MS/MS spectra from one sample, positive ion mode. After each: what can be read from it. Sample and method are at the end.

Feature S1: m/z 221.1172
133.1015: 19 <C10H13+ loss of C3H4O3>, 161.0964: 76 <C11H13O+ loss of C2H4O2>
161.1328: 31, 165.0549: 19 <C9H9O3+ loss of C4H8>
175.1122: 24 <C12H15O+ loss of CH2O2>, 175.1484: 20
203.0706: 18, 203.1070: 56 <C13H15O2+ loss of H2O>
203.1434: 33, 221.1174: 100 <precursor>
Result: Ion C13H17O3+, likely [M+H]+ of C13H16O3; structure open. (p = 0.77). Observed at 14.6 min.

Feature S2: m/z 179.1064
94.0653: 13, 107.0858: 10 <C8H11+ loss of C3H4O2>
119.0858: 21 <C9H11+ loss of C2H4O2>, 133.1014: 33 <C10H13+ loss of CH2O2>
137.0963: 15 <C9H13O+ loss of C2H2O>, 151.1120: 12 <C10H15O+ loss of CO>
161.0600: 27, 161.0963: 23 <C11H13O+ loss of H2O>
161.1325: 9, 179.1069: 100 <precursor>
Result: Ion C11H15O2+, likely [M+H]+ of C11H14O2; structure open. (p = 0.75). Observed at 14.7 min.
Possible structures (probability): Loliolide, CC1(C)CC(O)CC2(C)OC(=O)C=C12 as [M+H-H2O]+ 19% | 4a,7-dimethyl-6,8a-dihydro-5H-chromen-2-one, CC1=CC2OC(=O)C=CC2(C)CC1 as [M+H]+ 4% | not listed 77%

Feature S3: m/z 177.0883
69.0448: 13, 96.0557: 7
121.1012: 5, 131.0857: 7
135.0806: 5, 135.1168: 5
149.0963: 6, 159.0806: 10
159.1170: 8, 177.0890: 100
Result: Best ion formula, uncertain: C7H9N6+. This spectrum alone may not be enough to confirm it. Observed at 14.7 min.

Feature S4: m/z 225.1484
165.0903: 30 <C10H13O2+ loss of C3H8O>, 169.1013: 34
181.1014: 27, 183.1173: 39
197.0967: 46, 197.1329: 54
207.1171: 65, 207.1385: 47 <C13H19O2+ loss of H2O>
210.1040: 67, 225.1485: 100 <precursor>
Result: Ion C13H21O3+, likely [M+H]+ of C13H20O3; structure open. This scan alone may not settle the call. (p = 0.80). Observed at 14.8 min.
Possible structures for C13H20O3 [M+H]+ (probability): Methyl jasmonate, CCC=CCC1C(=O)CCC1CC(=O)OC 13% | not listed 87%

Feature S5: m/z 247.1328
161.0964: 56 <C11H13O+ loss of C4H6O2>, 165.0661: 45
175.1122: 36 <C12H15O+ loss of C3H4O2>, 189.1277: 71 <C13H17O+ loss of C2H2O2>
191.1068: 37 <C12H15O2+ loss of C3H4O>, 203.1071: 46 <C13H15O2+ loss of C2H4O>
203.1435: 72 <C14H19O+ loss of CO2>, 231.1021: 35 <C14H15O3+ loss of CH4>
231.1384: 100, 231.1745: 88
Result: Ion C15H19O3+, likely [M+H]+ of C15H18O3; structure open. (p = 0.85). Observed at 14.8 min.
Possible structures for C15H18O3 [M+H]+ (probability): Leucodin, CC1=CC(=O)C2=C(C)CCC3C(C)C(=O)OC3C12 12% | not listed 88%

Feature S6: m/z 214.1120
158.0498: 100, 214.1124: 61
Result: Ion C8H16N5S+, likely [M+H]+ of C8H15N5S; structure open. This scan alone may not settle the call. (p = 0.85). Observed at 14.9 min.
Possible structures for C8H15N5S [M+H]+ (probability): Simetryn, CCNc1nc(NCC)nc(SC)n1 14% | CSc1nc(N)nc(NC(C)(C)C)n1 13% | not listed 73%

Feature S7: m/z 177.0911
59.0494: 7 <C3H7O+>, 107.0857: 6 <C8H11+ loss of C3H2O2>
121.1014: 7 <C9H13+ loss of C2O2>, 131.0857: 11 <C10H11+ loss of CH2O2>
133.1013: 7 <C10H13+ loss of CO2>, 135.0806: 8 <C9H11O+ loss of C2H2O>
149.0963: 8 <C10H13O+ loss of CO>, 159.0807: 12 <C11H11O+ loss of H2O>
159.1171: 17, 177.0913: 100 <precursor>
Result: Composition C11H13O2+; not identified further. (p = 1.00). Observed at 15.0 min.

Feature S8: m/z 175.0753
105.0701: 6 <C8H9+ loss of C3H2O2>, 119.0857: 15 <C9H11+ loss of C2O2>
129.0700: 5 <C10H9+ loss of CH2O2>, 131.0858: 6 <C10H11+ loss of CO2>
133.1014: 11, 147.0807: 12 <C10H11O+ loss of CO>
147.1171: 8, 157.1014: 6
161.0103: 19, 175.0757: 100 <precursor>
Result: Composition C11H11O2+; not identified further. (p = 0.99). Observed at 15.4 min.

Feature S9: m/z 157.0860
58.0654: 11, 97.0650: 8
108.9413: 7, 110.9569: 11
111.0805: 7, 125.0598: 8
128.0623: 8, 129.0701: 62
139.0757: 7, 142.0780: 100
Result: Best ion formula, uncertain: C8H13O3+. Another ion of the same compound would help confirm this. Observed at 15.4 min.

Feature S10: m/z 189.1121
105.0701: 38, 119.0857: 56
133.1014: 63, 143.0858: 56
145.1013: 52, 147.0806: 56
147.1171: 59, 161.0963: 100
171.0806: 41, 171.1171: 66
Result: No annotation. Observed at 15.6 min.

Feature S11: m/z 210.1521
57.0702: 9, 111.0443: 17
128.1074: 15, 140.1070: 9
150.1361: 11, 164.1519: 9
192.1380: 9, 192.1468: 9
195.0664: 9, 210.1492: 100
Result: Unassigned. Observed at 15.7 min.

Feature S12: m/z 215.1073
102.9826: 47, 145.1013: 8 <C11H13+ loss of C3H2O2>
159.0808: 10 <C11H11O+ loss of C3H4O>, 159.1170: 8 <C12H15+ loss of C2O2>
169.1013: 25 <C13H13+ loss of CH2O2>, 173.0963: 14 <C12H13O+ loss of C2H2O>
187.1120: 18 <C13H15O+ loss of CO>, 197.0964: 23 <C14H13O+ loss of H2O>
197.1326: 12, 215.1073: 100 <precursor>
Result: Composition C14H15O2+; not identified further. (p = 1.00). Observed at 15.7 min.

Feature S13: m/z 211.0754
133.0286: 14 <C8H5O2+ loss of C6H6>, 155.0859: 5 <C12H11+ loss of C2O2>
167.0857: 5 <C13H11+ loss of CO2>, 169.1015: 4
183.0809: 5 <C13H11O+ loss of CO>, 183.1172: 9
193.0651: 4 <C14H9O+ loss of H2O>, 193.1016: 7
196.0885: 4, 211.0758: 100 <precursor>
Result: Ion C14H11O2+, likely [M+H]+ of C14H10O2; structure open. (p = 0.83). Observed at 16.3 min.
Possible structures for C14H10O2 [M+H]+ (probability): 3 - Phenylphthalide, O=C1OC(c2ccccc2)c2ccccc21 42% | not listed 58%

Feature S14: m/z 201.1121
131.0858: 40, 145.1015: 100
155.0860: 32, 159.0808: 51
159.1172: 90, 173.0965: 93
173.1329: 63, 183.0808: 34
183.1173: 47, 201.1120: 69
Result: Ion C10H17O4+, likely [M+H]+ of C10H16O4; structure open. Observed at 16.3 min.

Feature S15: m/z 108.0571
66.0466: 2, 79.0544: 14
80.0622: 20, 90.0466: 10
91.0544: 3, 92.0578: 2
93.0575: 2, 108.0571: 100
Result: Neutral losses: H2O to 90.0466, CO to 80.0622, C2H2O to 66.0466. Low-mass fragments fit 91.0544 C7H7+, 79.0544 C6H7+. Observed at 16.4 min.

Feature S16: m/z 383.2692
93.0703: 39 <C7H9+>, 107.0858: 39 <C8H11+>
121.1016: 49 <C9H13+>, 145.1014: 36 <C11H13+>
159.1173: 43 <C12H15+>, 161.1329: 35 <C12H17+>
337.1823: 35, 337.2164: 43 <C23H29O2+ loss of CH6N2>
365.1753: 100, 365.2129: 48
Result: Composition C24H35N2O2+; not identified further. Another ion of the same compound would help confirm this. (p = 0.94). Observed at 16.4 min.

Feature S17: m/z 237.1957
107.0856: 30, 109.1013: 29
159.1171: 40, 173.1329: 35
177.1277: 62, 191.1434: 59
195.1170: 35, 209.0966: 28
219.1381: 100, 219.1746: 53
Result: Low-mass fragments fit 109.1013 C8H13+, 107.0856 C8H11+. Observed at 16.4 min.

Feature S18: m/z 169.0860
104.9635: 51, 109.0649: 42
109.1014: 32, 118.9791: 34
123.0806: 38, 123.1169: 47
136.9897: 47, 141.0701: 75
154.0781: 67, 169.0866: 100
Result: Ion C9H13O3+, likely [M+H]+ of C9H12O3; structure open. Observed at 16.4 min.

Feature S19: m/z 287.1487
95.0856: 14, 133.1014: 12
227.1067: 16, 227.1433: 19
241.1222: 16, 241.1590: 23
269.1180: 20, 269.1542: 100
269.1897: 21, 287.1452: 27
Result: Low-mass fragments fit 133.1014 C10H13+, 95.0856 C7H11+. Observed at 16.5 min.

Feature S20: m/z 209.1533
107.0856: 28 <C8H11+>, 121.1014: 26 <C9H13+ loss of C4H8O2>
135.0805: 31 <C9H11O+ loss of C4H10O>, 135.1170: 24 <C10H15+ loss of C3H6O2>
149.1327: 54 <C11H17+ loss of C2H4O2>, 165.1274: 26 <C11H17O+ loss of C2H4O>
177.0885: 59, 181.1014: 42
191.1432: 49 <C13H19O+ loss of H2O>, 209.1539: 100 <precursor>
Result: Composition C13H21O2+; not identified further. (p = 1.00). Observed at 16.6 min.
Possible structures for C13H20O2 [M+H]+ (probability): CC(=O)C=CC12OC1(C)CCCC2(C)C 11% | 3,3,5-trimethyl-4-[(E)-3-oxobut-1-enyl]cyclohexan-1-one, CC(=O)C=CC1C(C)CC(=O)CC1(C)C 3% | not listed 86%

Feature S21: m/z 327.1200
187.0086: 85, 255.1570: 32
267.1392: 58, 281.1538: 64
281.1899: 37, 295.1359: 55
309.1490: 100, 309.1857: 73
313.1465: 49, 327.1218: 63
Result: Not annotated. Observed at 16.7 min.

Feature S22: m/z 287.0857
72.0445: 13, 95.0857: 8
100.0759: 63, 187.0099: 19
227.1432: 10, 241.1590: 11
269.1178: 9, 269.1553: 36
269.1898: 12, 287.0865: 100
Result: Low-mass fragments fit 100.0759 C5H10NO+, 95.0857 C7H11+, 72.0445 C3H6NO+. Observed at 16.8 min.

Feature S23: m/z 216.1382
82.0652: 9 <C5H8N+>, 100.0759: 8 <C5H10NO+>
110.0602: 8 <C6H8NO+>, 128.0708: 10
133.0650: 76 <C9H9O+ loss of C5H9N>, 134.0602: 13 <C8H8NO+ loss of C6H10>
170.1048: 12, 173.1327: 19 <C13H17+ loss of HNCO>
198.0999: 10, 216.1384: 100 <precursor>
Result: Ion C14H18NO+, likely [M+H]+ of C14H17NO; structure open. (p = 0.86). Observed at 17.1 min.

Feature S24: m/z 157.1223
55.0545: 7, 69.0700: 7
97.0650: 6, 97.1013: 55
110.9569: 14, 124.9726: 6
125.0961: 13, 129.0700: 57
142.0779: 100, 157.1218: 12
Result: Ion C9H17O2+, likely [M+H]+ of C9H16O2; structure open. Observed at 17.2 min.

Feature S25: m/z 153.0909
67.0544: 10 <C5H7+ loss of C4H6O2>, 81.0700: 7 <C6H9+ loss of C3H4O2>
104.9483: 14, 106.9639: 20
107.0857: 100 <C8H11+ loss of CH2O2>, 109.1013: 14 <C8H13+ loss of CO2>
120.9795: 10, 125.0963: 23 <C8H13O+ loss of CO>
135.0806: 15 <C9H11O+ loss of H2O>, 153.0912: 31 <precursor>
Result: Composition C9H13O2+; not identified further. This scan alone may not settle the call. (p = 0.95). Observed at 17.2 min.

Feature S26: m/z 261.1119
201.0912: 60 <C13H13O2+ loss of C2H4O2>, 201.1277: 57
201.1640: 68, 215.1068: 57 <C14H15O2+ loss of CH2O2>
215.1435: 63, 229.1226: 83
243.1384: 100, 243.1747: 87
247.1334: 56, 261.1115: 90 <precursor>
Result: Best ion formula, uncertain: C15H17O4+. (p = 0.63). Observed at 17.3 min.

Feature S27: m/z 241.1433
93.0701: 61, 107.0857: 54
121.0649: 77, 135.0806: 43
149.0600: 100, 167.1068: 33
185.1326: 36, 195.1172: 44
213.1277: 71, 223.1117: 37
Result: Ion C13H21O4+, likely [M+H]+ of C13H20O4; structure open. Observed at 17.5 min.

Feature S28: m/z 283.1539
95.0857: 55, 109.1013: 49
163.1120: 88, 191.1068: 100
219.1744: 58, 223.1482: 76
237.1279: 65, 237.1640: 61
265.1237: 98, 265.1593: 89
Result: Composition C15H23O5+; not identified further. This scan alone may not settle the call. Observed at 17.7 min.

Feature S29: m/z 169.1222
95.0857: 100 <C7H11+ loss of C3H6O2>, 104.9635: 11
109.0649: 12 <C7H9O+ loss of C3H8O>, 109.1014: 27 <C8H13+ loss of C2H4O2>
123.0806: 73 <C8H11O+ loss of C2H6O>, 136.9897: 10
141.0699: 20, 141.0912: 35 <C8H13O2+ loss of C2H4>
154.0777: 17, 169.1225: 25 <precursor>
Result: Ion C10H17O2+, likely [M+H]+ of C10H16O2; structure open. (p = 0.78). Observed at 17.8 min.

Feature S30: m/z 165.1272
81.0700: 12 <C6H9+ loss of C5H8O>, 95.0857: 19 <C7H11+ loss of C4H6O>
109.1014: 14 <C8H13+ loss of C3H4O>, 119.0191: 37
123.0442: 10, 123.0806: 13 <C8H11O+ loss of C3H6>
133.0347: 11, 137.0296: 11
137.1327: 23 <C10H17+ loss of CO>, 165.1276: 100 <precursor>
Result: Composition C11H17O+; not identified further. (p = 1.00). Observed at 17.8 min.

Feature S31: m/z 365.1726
81.0702: 3 <C6H9+>, 95.0858: 4 <C7H11+>
135.1174: 4 <C10H15+>, 305.1548: 4 <C21H21O2+ loss of H5NaO2>
319.1710: 4, 333.2049: 5
347.1284: 5, 347.1635: 7 <C21H24NaO3+ loss of H2O>
347.2027: 6, 365.1739: 100 <precursor>
Result: Best ion formula, uncertain: C21H26NaO4+. (p = 0.60). Observed at 17.9 min.

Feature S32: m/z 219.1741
119.0858: 10 <C9H11+>, 135.0555: 22
141.0006: 9, 145.1014: 12 <C11H13+ loss of C4H10O>
159.1170: 19 <C12H15+ loss of C3H8O>, 161.1326: 11 <C12H17+ loss of C3H6O>
173.1328: 16 <C13H17+ loss of C2H6O>, 201.1276: 17
201.1639: 21 <C15H21+ loss of H2O>, 219.1747: 100 <precursor>
Result: Composition C15H23O+; not identified further. (p = 1.00). Observed at 18.1 min.

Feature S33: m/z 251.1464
98.9844: 14, 163.0580: 14 <C10H11S+ loss of C5H12O>
177.0737: 15 <C11H13S+ loss of C4H10O>, 179.0894: 15 <C11H15S+ loss of C4H8O>
191.0894: 28 <C12H15S+ loss of C3H8O>, 191.1434: 9 <C13H19O+ loss of C2H4S>
200.1563: 24 <C15H20+•>, 205.1050: 31 <C13H17S+ loss of C2H6O>
233.1353: 9 <C15H21S+ loss of H2O>, 251.1462: 100 <precursor>
Result: Best ion formula, uncertain: C15H23OS+. This scan alone may not settle the call. (p = 0.85). Observed at 18.1 min.

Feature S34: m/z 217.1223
155.0704: 28, 157.1014: 12 <C12H13+ loss of C2H4O2>
159.1169: 12 <C12H15+ loss of C2H2O2>, 161.0962: 11 <C11H13O+ loss of C3H4O>
171.1171: 16 <C13H15+ loss of CH2O2>, 173.1327: 11 <C13H17+ loss of CO2>
175.1121: 10 <C12H15O+ loss of C2H2O>, 199.1122: 24 <C14H15O+ loss of H2O>
199.1485: 14, 217.1221: 100 <precursor>
Result: Composition C14H17O2+; not identified further. (p = 0.99). Observed at 18.2 min.

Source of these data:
Instrument: Q Exactive HF
Setting: river, Luxembourg monitoring
Method: LC-HRMS Q Exactive HF, positive mode
Material: river surface water
Extract: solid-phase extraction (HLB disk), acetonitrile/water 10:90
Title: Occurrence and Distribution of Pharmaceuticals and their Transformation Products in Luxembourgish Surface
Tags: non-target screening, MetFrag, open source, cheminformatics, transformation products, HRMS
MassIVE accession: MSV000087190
